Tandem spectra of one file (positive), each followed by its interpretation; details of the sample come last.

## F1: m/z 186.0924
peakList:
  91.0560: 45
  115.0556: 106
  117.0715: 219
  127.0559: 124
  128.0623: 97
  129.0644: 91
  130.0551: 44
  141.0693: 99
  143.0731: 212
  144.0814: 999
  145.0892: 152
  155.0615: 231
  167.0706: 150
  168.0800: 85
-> Ion formula probably C12H12NO+. This spectrum alone may not be enough to confirm it. (p = 0.83). Retention 4.6 min.
Peak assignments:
115.0556: C9H7+
117.0715: C9H9+
127.0559: C10H7+
143.0731: C10H9N+•
144.0814: C10H10N+
145.0892: C10H11N+•

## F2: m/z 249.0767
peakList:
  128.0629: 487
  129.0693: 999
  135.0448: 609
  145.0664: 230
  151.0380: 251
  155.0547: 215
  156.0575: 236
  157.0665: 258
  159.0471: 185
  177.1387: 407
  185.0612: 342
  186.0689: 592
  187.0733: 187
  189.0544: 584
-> Ion C13H13O5+, likely [M+H]+ of C13H12O5; structure open. Retention 4.4 min.

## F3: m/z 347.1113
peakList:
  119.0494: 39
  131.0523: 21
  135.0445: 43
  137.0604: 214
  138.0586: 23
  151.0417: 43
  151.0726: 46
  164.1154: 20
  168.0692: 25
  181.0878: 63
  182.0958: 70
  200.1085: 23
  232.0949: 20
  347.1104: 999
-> No confident match or formula. Retention 4.1 min.

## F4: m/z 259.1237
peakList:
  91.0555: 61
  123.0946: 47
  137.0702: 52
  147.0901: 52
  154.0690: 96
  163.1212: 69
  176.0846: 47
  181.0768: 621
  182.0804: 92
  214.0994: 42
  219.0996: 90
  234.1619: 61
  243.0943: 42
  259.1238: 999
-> Ion formula probably C18H15N2+. (p = 0.70). Retention 4.5 min.
Peak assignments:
91.0555: C7H7+
181.0768: C12H9N2+
243.0943: C17H11N2+
259.1238: C18H15N2+ (precursor)

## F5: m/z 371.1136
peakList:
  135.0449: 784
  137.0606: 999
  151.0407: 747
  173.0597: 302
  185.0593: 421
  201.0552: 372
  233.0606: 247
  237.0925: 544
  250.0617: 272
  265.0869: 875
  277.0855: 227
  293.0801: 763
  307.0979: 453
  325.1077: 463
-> Ion C20H19O7+, likely [M+H]+ of C20H18O7; structure open. (p = 0.82). Retention 4.5 min.
Possible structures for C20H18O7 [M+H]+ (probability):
Styraxin, COc1cc(C2OCC3C(c4ccc5c(c4)OCO5)OC(=O)C23)ccc1O 24%
COc1cc(C2OC3c4cc(O)c(OC)cc4C4OC(=O)C2C43)ccc1O 10%
COc1ccc(CC2=C(C(O)c3ccc4c(c3)OCO4)COC2=O)cc1O 5%
none of these 61%
Peak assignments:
135.0449: C8H7O2+
137.0606: C8H9O2+
151.0407: C8H7O3+
201.0552: C12H9O3+
233.0606: C16H9O2+
237.0925: C16H13O2+
265.0869: C17H13O3+
307.0979: C19H15O4+
325.1077: C19H17O5+

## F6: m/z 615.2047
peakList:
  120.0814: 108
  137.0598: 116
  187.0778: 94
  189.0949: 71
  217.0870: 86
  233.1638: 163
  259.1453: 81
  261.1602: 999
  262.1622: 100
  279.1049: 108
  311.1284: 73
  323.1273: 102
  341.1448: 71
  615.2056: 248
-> Small ions: 120.0814 C8H10N+. Ranked ion formulas (unconfirmed): C26H35N2O15+ (score 0.09, explains 92%). Retention 4.4 min.

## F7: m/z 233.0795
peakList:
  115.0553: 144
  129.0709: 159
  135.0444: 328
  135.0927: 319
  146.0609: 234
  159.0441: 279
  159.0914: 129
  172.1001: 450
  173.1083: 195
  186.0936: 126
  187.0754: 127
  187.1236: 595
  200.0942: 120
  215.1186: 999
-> Composition C11H14NaO4+; not identified further. This ion alone may not settle the call. Much of the strong signal is not assigned to this ion. Retention 4.2 min.

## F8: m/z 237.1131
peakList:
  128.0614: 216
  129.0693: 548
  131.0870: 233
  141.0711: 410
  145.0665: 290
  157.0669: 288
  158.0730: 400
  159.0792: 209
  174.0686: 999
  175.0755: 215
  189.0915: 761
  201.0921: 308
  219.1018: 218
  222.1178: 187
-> Ion C13H17O4+, likely [M+H]+ of C13H16O4; structure open. (p = 0.88). Retention 4.3 min.
Possible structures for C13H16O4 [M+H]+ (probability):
COc1cc(C2OCC3COCC32)ccc1O 11%
7,7-bis(hydroxymethyl)-3-methoxy-8H-naphthalen-2-ol, COc1cc2c(cc1O)CC(CO)(CO)C=C2 3%
none of these 86%
Peak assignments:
131.0870: C10H11+
141.0711: C11H9+
145.0665: C10H9O+
157.0669: C11H9O+
158.0730: C11H10O+•
174.0686: C11H10O2+•
175.0755: C11H11O2+
189.0915: C12H13O2+
201.0921: C13H13O2+
219.1018: C13H15O3+

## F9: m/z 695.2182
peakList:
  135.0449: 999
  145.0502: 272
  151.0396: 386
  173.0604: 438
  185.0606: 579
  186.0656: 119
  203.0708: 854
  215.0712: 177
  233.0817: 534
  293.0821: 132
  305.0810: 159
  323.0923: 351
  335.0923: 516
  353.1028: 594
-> Tentatively OCC1OC(OC2C(O)C(CO)OC(Oc3cc4c(cc3C3OCC5C(c6ccc7c(c6)OCO7)OCC35)OCO4)C2O)C(O)C(O)C1O or a related isomer (C32H38O17, [M+H]+). Class: Lignan glycosides. (p = 0.52). Retention 4.5 min.
Possible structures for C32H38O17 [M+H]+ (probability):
Neocuscutoside C, OCC1OC(OCC2OC(Oc3cc4c(cc3C3OCC5C(c6ccc7c(c6)OCO7)OCC35)OCO4)C(O)C(O)C2O)C(O)C(O)C1O 20%
Sesaminol glucosyl-(1->2)-glucoside, OCC1OC(OC2C(Oc3cc4c(cc3C3OCC5C(c6ccc7c(c6)OCO7)OCC35)OCO4)OC(CO)C(O)C2O)C(O)C(O)C1O 16%
OCC1OC(OC2C(CO)OC(Oc3cc4c(cc3C3OCC5C(c6ccc7c(c6)OCO7)OCC35)OCO4)C(O)C2O)C(O)C(O)C1O 7%
OCC1OC(OC2C(O)C(CO)OC(Oc3cc4c(cc3C3OCC5C(c6ccc7c(c6)OCO7)OCC35)OCO4)C2O)C(O)C(O)C1O 4%
none of these 53%
Peak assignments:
135.0449: C8H7O2+
145.0502: C6H9O4+
151.0396: C8H7O3+
173.0604: C11H9O2+
185.0606: C12H9O2+
203.0708: C12H11O3+
215.0712: C13H11O3+
233.0817: C13H13O4+
293.0821: C18H13O4+
305.0810: C19H13O4+
323.0923: C19H15O5+
335.0923: C20H15O5+
353.1028: C20H17O6+

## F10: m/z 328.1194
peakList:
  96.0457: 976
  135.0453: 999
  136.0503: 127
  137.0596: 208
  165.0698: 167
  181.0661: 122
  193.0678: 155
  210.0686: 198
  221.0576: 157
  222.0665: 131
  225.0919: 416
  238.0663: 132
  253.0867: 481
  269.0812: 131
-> Ion formula probably C18H18NO5+. (p = 0.57). Retention 4.5 min.
Possible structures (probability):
N-[1,3-bis(1,3-benzodioxol-5-yl)propan-2-yl]formamide, OC=NC(Cc1ccc2c(c1)OCO2)Cc1ccc2c(c1)OCO2 as [M+H]+ 6%
CCOc1ccc2c(c1)OC(=Cc1ccc3c(c1)OCO3)C2=O as [M+NH4]+ 4%
none of these 90%
Peak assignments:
96.0457: C5H6NO+
135.0453: C8H7O2+
137.0596: C8H9O2+
181.0661: C13H9O+
210.0686: C14H10O2+•
225.0919: C15H13O2+
253.0867: C16H13O3+
269.0812: C16H13O4+

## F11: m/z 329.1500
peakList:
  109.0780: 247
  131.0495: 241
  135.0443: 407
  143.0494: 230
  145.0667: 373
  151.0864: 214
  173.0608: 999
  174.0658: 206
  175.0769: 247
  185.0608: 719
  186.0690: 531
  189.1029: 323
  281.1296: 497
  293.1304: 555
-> Ion formula probably C18H21N2O4+. (p = 0.63). Retention 4.5 min.
Peak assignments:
131.0495: C9H7O+
135.0443: C8H7O2+
143.0494: C10H7O+
145.0667: C10H9O+
173.0608: C11H9O2+
175.0769: C11H11O2+
185.0608: C12H9O2+
186.0690: C12H10O2+•
189.1029: C11H13N2O+
281.1296: C17H17N2O2+
293.1304: C18H17N2O2+

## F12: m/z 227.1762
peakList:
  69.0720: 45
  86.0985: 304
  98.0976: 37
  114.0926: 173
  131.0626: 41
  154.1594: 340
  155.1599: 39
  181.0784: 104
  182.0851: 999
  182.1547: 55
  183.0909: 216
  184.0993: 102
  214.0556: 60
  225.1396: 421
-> Composition C12H23N2O2+; not identified further. This scan alone may not settle the call. Much of the strong signal is not assigned to this ion. Retention 4.3 min.

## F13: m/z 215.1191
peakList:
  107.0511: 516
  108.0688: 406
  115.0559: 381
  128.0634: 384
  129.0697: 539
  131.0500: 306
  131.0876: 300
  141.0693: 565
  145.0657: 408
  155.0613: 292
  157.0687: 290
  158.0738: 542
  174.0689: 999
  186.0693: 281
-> Ion formula probably C13H15N2O+. This scan alone may not settle the call. Retention 4.3 min.

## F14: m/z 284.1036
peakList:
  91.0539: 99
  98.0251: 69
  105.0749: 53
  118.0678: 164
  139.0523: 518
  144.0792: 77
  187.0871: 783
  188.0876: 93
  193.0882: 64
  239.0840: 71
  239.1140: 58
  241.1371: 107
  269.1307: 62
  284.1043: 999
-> Ion formula probably C15H14N3O3+. (p = 0.53). Retention 4.5 min.
Peak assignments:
91.0539: C7H7+
98.0251: C4H4NO2+
139.0523: C6H7N2O2+
187.0871: C11H11N2O+
239.0840: C14H11N2O2+
284.1043: C15H14N3O3+ (precursor)

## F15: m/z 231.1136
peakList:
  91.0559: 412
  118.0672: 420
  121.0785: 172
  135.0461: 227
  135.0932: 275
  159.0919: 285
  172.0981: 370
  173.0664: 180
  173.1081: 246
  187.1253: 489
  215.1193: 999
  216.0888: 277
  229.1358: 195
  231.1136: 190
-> Ion C13H15N2O2+, likely [M+H]+ of C13H14N2O2; structure open. Retention 4.2 min.

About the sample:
Source given for the study: food metagenome
Instrument: maXis
This injection: food category: food_source_plant; setting: liquid; method: C18 reverse phase UHPLC, ESI positive, Bruker maXis impact HD; material: Sesame_oil; extract: ethanol-water (9:1)
Dataset: GFOP - Food - Beverage - Data set 1
